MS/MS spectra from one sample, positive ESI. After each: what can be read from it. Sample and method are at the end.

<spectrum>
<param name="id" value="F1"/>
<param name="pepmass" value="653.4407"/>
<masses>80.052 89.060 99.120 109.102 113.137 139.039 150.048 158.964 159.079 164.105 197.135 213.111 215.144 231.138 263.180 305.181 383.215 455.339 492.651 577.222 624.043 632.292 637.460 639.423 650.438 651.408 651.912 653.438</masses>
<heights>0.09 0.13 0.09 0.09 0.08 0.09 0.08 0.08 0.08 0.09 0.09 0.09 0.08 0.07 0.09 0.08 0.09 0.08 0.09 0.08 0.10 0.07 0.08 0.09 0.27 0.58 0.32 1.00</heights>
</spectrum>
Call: Fragments with one fitting formula: 139.039 C7H7O3+, 89.060 C4H9O2+. No formula scored well. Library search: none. Observed at 6.5 min.

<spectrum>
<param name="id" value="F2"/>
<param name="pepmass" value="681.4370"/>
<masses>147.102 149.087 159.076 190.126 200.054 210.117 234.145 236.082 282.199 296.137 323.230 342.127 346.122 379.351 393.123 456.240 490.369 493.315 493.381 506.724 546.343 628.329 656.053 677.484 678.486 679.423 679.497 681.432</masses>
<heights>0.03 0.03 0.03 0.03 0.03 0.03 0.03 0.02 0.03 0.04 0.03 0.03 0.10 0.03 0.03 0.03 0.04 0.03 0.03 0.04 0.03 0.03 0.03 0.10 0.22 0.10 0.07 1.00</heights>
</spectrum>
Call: Fragments with one fitting formula: 159.076 C6H11N2O3+, 147.102 C7H15O3+. No formula scored well. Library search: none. Observed at 6.5 min.

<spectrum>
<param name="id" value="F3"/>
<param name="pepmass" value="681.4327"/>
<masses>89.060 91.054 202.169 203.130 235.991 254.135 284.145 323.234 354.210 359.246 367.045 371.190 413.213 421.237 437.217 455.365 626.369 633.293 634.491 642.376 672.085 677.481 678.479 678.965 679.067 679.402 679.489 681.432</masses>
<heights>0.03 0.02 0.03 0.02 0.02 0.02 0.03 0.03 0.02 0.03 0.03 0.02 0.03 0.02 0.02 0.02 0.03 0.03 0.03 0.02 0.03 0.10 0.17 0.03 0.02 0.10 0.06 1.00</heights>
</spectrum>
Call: Fragments with one fitting formula: 91.054 C7H7+, 89.060 C4H9O2+. No formula scored well. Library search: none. Observed at 6.5 min.
